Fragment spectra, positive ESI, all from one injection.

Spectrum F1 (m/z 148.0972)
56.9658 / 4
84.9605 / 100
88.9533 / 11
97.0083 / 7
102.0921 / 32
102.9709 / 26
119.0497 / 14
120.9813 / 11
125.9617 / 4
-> Tentative composition C6H14NO3+. Much of the strong signal is not assigned to this ion. Retention time: 205 s.

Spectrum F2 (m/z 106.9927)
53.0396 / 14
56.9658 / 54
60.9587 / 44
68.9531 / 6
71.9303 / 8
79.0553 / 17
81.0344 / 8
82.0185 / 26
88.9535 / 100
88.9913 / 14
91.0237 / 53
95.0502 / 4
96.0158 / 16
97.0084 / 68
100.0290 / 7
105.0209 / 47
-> Formula: undetermined. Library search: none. Retention time: 216 s.

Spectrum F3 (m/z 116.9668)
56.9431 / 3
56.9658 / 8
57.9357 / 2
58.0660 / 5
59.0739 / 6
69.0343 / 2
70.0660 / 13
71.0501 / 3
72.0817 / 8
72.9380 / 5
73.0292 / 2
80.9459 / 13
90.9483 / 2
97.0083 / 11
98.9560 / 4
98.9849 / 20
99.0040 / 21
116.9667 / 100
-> Mass differences fit H2O to 98.9560, 2 H2O to 80.9459. Formula: undetermined. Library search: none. Retention time: 210 s.

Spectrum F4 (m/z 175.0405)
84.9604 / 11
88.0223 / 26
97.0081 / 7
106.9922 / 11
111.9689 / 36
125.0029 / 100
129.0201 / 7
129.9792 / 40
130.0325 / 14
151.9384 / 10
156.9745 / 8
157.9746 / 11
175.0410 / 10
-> Probably not a sample metabolite as such: calcium adduct ion, CaC7H12ONa+. Retention time: 211 s.

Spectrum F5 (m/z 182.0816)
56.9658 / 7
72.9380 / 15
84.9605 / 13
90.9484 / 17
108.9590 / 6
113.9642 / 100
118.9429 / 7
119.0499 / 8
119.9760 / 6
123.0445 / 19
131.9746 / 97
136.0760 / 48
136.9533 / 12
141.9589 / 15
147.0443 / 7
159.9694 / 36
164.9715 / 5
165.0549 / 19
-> Composition C9H12NO3+; not identified further. Much of the strong signal is not assigned to this ion. Retention time: 213 s.

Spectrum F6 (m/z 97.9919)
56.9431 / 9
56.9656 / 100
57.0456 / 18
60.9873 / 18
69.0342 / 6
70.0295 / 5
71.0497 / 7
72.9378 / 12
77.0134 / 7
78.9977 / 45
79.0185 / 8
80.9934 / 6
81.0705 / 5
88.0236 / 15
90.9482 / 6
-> Formula: undetermined. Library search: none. Retention time: 239 s.

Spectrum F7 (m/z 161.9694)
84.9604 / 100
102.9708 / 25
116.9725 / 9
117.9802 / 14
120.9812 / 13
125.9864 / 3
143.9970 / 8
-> Reads as inorganic or metal-containing ion. Retention time: 244 s.

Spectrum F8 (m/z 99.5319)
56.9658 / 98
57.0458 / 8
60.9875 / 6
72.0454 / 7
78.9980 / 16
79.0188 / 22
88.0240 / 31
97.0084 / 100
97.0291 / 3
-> Formula: undetermined. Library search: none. Retention time: 204 s.

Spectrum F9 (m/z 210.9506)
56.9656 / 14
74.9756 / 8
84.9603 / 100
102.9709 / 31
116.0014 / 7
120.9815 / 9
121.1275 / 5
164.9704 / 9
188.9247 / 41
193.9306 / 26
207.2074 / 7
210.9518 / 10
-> Reads as inorganic or metal-containing ion. Retention time: 252 s.

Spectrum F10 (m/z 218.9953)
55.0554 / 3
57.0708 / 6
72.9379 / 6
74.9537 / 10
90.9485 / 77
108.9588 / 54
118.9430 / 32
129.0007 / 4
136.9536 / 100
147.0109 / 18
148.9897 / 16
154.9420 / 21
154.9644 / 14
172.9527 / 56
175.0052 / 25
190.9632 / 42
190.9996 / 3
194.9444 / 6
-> Reads as inorganic or metal-containing ion. Retention time: 239 s.

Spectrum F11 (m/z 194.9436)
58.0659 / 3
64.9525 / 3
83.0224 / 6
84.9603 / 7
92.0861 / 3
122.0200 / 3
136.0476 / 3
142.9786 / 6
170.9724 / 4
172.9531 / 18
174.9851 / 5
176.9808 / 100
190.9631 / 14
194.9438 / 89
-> Reads as inorganic or metal-containing ion. Retention time: 250 s.

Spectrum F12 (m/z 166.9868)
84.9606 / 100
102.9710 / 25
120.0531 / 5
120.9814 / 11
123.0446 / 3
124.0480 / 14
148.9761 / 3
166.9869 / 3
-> Reads as inorganic or metal-containing ion. Retention time: 198 s.

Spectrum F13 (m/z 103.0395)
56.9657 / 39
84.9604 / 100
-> Likely formula C4H6O3 ([M+H]+, ion C4H7O3+). Much of the strong signal is not assigned to this ion. Retention time: 244 s.

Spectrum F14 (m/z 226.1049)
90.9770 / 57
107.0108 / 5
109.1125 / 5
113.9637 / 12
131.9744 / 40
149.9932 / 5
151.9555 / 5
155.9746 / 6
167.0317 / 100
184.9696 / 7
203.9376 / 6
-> [M+Na]+ of C9H17NO4; best candidate, uncertain: Acetylcarnitine, CC(=O)OC(CC(=O)O)C[N+](C)(C)C. Much of the strong signal is not assigned to this ion. Retention time: 212 s.

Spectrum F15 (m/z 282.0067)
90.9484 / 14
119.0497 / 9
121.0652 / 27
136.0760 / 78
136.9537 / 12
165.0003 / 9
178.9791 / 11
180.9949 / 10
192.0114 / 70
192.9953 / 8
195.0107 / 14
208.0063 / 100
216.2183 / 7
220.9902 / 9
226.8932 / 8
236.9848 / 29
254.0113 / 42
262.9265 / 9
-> Probably not a sample metabolite as such: iron adduct ion, FeC10H12NO5+. Retention time: 204 s.

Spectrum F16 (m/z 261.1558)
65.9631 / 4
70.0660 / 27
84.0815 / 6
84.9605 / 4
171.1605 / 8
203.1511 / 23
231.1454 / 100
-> Mass differences fit CH2O to 231.1454. Tentative formulas, best first: C10H21N4O4+ 0.76. Top candidate: [M+H]+ of C10H20N4O4. Under C10H21N4O4+: fragment formulas: 231.1454 C9H19N4O3+, 203.1511 C8H19N4O2+, 171.1605 C8H19N4+, 84.0815 C5H10N+, 70.0660 C4H8N+. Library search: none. Retention time: 242 s.

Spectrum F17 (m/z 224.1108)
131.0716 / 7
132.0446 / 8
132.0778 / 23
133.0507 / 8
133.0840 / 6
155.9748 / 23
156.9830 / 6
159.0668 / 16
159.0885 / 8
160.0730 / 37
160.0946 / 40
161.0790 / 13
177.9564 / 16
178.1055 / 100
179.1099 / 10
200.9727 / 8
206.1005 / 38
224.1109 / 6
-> Mass differences fit H2O to 206.1005, CH2O2 to 178.1055, CH2O2 + H2O to 160.0946. Formula: undetermined. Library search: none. Retention time: 225 s.

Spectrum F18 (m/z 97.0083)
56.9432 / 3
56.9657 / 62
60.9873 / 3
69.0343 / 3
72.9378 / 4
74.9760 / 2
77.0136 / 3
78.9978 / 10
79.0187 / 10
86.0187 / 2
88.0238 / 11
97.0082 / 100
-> Mass differences fit H2O to 78.9978. Formula: undetermined. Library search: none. Retention time: 218 s.

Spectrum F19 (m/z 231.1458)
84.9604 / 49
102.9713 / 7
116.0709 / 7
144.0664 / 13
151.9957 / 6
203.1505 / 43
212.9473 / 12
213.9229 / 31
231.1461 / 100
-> Mass differences fit CO to 203.1505. Fragments with one fitting formula: 144.0664 C6H10NO3+, 116.0709 C5H10NO2+. Formula: undetermined. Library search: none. Retention time: 204 s.

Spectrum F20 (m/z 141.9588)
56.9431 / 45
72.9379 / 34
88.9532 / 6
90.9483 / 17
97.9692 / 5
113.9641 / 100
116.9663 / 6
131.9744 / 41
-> Reads as inorganic or metal-containing ion. Retention time: 226 s.

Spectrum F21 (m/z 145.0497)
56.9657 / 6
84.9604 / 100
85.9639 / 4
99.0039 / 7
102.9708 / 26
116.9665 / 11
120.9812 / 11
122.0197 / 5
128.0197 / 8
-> Tentative composition C6H9O4+. Much of the strong signal is not assigned to this ion. Retention time: 246 s.

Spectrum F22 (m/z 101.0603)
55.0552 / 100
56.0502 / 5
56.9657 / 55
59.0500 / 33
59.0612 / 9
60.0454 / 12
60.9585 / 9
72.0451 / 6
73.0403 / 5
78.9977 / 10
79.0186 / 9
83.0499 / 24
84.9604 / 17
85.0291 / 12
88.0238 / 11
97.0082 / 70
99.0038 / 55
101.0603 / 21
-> Likely formula C5H8O2 ([M+H]+, ion C5H9O2+). Much of the strong signal is not assigned to this ion. Retention time: 221 s.

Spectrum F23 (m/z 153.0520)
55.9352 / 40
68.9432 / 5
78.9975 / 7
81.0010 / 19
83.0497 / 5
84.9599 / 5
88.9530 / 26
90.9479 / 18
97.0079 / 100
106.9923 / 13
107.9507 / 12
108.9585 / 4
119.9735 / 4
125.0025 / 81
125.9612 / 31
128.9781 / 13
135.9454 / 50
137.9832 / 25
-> Tentative composition C6H10NaO3+. Another ion of the same compound would help confirm this. Much of the strong signal is not assigned to this ion. Retention time: 207 s.

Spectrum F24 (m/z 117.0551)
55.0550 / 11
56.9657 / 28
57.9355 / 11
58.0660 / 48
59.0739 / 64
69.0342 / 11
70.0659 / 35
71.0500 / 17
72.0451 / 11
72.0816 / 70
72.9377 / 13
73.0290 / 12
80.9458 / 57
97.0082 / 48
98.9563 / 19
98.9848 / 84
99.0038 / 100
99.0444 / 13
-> Mass differences fit H2O to 99.0444, CH2O2 to 71.0500. Fragments with one fitting formula: 73.0290 C3H5O2+, 72.0451 C3H6NO+, 71.0500 C4H7O+, 69.0342 C4H5O+, 55.0550 C4H7+. Formula: undetermined. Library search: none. Retention time: 251 s.

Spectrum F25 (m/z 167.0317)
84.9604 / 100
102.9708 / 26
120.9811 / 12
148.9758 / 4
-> Tentative composition C6H8NaO4+. Much of the strong signal is not assigned to this ion. Retention time: 215 s.

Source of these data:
Sample origin: Equus caballus
Study design: Plasma from Arabian horses with equine metabolic syndrome (obesity, hyperinsulinemia) and matched controls was profiled by untargeted LC-MS to find metabolic markers. Groups are control, EMS and EMS treated.
Material: blood plasma
Method: dd-MS2 acquisition
Dataset: Metabolomics Workbench ST000244 - GNPS - Metabolomic Diagnosis in Horse
Keywords: Metabolomics Workbench, ST000244, comparison
